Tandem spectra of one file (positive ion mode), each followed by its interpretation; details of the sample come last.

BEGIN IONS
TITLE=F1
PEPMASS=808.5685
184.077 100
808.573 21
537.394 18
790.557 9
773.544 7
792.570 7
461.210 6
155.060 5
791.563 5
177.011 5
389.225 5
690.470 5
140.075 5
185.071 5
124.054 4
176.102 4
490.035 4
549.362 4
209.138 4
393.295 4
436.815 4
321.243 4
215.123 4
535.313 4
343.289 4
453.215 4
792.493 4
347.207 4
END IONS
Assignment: Main product ions: 790.557 C42H81NO10P+, 690.470 C36H69NO9P+, 537.394 C28H58O7P+, 184.077 C12H10NO+. [M+H]+ of C42H82NO11P; a weak lead is CCCCCCCCCCCCCCCC(=O)OCC(COP(=O)([O-])OCC[N+](C)(C)C)OC(=O)CCCCCCCC1OOC(CCCCCCCC)O1 or something close to it. Retention 474 s.
Candidates for C42H82NO11P [M+H]+, with the chance of each: CCCCCCCCCCCCCCCC(=O)OCC(COP(=O)([O-])OCC[N+](C)(C)C)OC(=O)CCCCCCCC1OOC(CCCCCCCC)O1: 68%; something else: 32%

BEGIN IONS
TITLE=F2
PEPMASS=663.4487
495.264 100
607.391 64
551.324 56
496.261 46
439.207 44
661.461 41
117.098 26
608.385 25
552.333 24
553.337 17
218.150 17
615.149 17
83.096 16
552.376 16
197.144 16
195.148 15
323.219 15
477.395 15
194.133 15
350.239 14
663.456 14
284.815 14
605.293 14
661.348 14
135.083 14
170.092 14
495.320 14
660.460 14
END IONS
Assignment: The ion is C42H64O4P+. A better scan would help confirm this. Retention 588 s.

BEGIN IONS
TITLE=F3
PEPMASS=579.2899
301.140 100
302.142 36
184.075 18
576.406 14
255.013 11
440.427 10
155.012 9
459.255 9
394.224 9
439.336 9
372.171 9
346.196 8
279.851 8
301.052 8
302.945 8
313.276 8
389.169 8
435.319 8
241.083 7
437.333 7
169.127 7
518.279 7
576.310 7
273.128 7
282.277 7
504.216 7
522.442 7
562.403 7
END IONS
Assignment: Tentative composition C32H44NaO8+. A better scan would help confirm this. Retention 451 s.

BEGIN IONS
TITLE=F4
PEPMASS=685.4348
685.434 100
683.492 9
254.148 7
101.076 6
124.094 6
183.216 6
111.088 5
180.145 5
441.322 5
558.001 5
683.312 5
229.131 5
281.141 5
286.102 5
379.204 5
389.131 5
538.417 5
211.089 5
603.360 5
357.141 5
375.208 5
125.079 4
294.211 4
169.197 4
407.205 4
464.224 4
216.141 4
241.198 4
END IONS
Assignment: The ion is C42H63NaO4P+. Another ion of the same compound would help confirm this. Retention 586 s.

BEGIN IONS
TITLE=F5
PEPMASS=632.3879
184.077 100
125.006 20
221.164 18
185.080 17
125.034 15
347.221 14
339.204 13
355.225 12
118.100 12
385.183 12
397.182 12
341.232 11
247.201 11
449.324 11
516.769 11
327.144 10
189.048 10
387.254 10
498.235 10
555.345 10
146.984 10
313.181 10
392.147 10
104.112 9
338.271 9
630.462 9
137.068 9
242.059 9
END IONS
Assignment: Tentative composition C32H59NO9P+. A better scan would help confirm this. Retention 452 s.

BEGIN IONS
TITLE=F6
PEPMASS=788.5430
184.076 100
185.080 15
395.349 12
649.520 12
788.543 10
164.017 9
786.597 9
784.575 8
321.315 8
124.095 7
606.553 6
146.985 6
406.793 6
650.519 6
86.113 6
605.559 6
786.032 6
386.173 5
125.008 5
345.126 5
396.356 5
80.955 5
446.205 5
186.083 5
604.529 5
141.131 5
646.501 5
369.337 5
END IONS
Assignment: Assigned ions: 321.315 C22H41O+, 184.076 C12H10NO+. A weak lead: PS 36:2, C42H78NO10P, [M+H]+. Retention 576 s.

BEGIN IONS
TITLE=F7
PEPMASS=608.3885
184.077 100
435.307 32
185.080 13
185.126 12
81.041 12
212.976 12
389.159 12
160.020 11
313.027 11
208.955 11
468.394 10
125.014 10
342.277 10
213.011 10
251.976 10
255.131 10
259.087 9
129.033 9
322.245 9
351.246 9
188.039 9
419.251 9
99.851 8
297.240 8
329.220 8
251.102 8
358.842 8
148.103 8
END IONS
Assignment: Tentative composition C30H59NO9P+. A better scan would help confirm this. Retention 472 s.

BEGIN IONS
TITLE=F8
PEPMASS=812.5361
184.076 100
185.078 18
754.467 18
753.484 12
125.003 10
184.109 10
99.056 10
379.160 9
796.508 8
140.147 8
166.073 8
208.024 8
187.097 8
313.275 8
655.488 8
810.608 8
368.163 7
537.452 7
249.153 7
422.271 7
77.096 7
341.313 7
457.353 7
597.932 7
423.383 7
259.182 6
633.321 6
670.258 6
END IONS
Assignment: Tentative composition C42H80NNaO10P+. A better scan would help confirm this. Retention 540 s.

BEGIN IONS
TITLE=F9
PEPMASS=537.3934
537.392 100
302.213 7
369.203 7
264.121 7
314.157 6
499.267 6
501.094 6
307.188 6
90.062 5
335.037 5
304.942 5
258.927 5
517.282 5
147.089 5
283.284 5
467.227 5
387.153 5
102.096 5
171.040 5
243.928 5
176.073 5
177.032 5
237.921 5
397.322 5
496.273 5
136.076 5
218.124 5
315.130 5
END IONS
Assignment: Tentative composition C35H53O4+. A better scan would help confirm this. Retention 544 s.

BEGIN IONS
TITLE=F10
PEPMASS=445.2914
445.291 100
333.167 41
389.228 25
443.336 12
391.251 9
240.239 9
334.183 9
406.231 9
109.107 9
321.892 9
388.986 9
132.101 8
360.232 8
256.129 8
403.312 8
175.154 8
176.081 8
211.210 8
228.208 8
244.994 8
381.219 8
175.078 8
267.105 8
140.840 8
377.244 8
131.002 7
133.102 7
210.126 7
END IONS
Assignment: Losses from the precursor: C4H8 to 389.228. Tentative composition C25H42NaO5+. Another ion of the same compound would help confirm this. Retention 544 s.

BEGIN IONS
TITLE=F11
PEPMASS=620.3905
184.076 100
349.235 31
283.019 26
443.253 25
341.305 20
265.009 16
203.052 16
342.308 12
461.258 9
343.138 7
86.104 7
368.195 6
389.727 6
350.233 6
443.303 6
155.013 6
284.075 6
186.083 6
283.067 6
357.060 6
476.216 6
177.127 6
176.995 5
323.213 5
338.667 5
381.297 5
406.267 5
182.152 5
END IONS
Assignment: Fragment formulas: 349.235 C21H33O4+, 184.076 C12H10NO+. Tentative composition C31H59NO9P+. Retention 442 s.

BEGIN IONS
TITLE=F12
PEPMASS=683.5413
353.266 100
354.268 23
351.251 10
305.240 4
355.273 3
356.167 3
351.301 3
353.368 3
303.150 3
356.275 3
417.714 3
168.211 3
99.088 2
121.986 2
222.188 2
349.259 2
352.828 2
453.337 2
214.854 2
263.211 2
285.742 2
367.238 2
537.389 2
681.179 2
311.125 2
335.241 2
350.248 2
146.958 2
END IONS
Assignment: Tentative composition C38H76NaO8+. A better scan would help confirm this. Retention 510 s.

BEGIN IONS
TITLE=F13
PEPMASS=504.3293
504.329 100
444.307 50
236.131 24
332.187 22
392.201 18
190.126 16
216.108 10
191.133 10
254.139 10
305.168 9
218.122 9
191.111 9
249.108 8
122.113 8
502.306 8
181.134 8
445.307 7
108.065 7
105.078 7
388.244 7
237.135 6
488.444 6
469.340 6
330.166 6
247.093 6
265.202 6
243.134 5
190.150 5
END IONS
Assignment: Losses from the precursor: C2H4O2 to 444.307. The ion is C27H47NNaO6+. A better scan would help confirm this. Retention 532 s.

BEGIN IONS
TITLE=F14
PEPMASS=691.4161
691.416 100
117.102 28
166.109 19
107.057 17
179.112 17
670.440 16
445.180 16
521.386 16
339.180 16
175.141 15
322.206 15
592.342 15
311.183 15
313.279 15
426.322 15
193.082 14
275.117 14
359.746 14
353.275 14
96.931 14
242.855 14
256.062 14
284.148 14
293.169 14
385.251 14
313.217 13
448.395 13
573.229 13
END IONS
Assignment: Tentative composition C40H60NaO8+. Another ion of the same compound would help confirm this. Retention 564 s.

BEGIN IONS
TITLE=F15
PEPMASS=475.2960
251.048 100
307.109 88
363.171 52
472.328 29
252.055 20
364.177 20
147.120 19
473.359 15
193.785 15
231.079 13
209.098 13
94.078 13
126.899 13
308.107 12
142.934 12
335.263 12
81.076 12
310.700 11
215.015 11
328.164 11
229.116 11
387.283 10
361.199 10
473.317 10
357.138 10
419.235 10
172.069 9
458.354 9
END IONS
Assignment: Peaks explained: 419.235 C24H36O4P+, 363.171 C20H28O4P+, 307.109 C16H20O4P+, 231.079 C10H16O4P+. C28H44O4P+; most likely C28H43O4P as [M+H]+. No structure assigned. Retention 523 s.

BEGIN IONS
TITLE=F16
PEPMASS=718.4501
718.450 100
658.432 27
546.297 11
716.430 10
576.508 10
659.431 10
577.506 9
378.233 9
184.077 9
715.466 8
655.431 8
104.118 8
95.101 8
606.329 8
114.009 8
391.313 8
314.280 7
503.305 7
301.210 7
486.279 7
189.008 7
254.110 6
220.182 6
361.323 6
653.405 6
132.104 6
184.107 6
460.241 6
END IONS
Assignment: Losses from the precursor: C2H4O2 to 658.432. By mass alone: 104.118 C4H14N3+. Retention 545 s.

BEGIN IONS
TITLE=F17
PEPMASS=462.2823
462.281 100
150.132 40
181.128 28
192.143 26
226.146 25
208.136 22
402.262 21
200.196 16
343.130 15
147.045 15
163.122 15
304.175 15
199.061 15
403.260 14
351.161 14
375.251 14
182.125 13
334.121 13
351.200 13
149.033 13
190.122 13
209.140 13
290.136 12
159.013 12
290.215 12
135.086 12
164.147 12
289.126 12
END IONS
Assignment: Losses from the precursor: C2H4O2 to 402.262. By mass alone: 163.122 C10H15N2+. Retention 477 s.

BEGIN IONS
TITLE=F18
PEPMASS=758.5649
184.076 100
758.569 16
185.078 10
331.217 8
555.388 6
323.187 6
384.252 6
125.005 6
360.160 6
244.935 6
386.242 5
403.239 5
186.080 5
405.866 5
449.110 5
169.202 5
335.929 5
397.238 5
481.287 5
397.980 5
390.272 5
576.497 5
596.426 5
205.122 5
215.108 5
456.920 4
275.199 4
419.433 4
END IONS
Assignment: Main product ions: 403.239 C24H36O3P+, 184.076 C12H10NO+. C42H81NO8P+; most likely C42H80NO8P as [M+H]+. No structure assigned. Retention 493 s.

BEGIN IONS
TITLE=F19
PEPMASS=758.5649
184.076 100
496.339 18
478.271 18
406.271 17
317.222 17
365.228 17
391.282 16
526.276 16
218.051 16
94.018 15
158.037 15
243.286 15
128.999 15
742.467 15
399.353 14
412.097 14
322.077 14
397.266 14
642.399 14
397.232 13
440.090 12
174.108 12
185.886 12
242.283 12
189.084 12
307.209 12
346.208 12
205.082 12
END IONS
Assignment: C42H81NO8P+; most likely C42H80NO8P as [M+H]+. No structure assigned. A better scan would help confirm this. Retention 444 s.

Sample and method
Sample origin: Mus musculus
Acquired on: maXis
Run details: genotype: germ free; sex: female; method: extraction ethanol-water (9:1); C18 positive ESI; extract: ethanol-water (9:1); health: healthy
Project: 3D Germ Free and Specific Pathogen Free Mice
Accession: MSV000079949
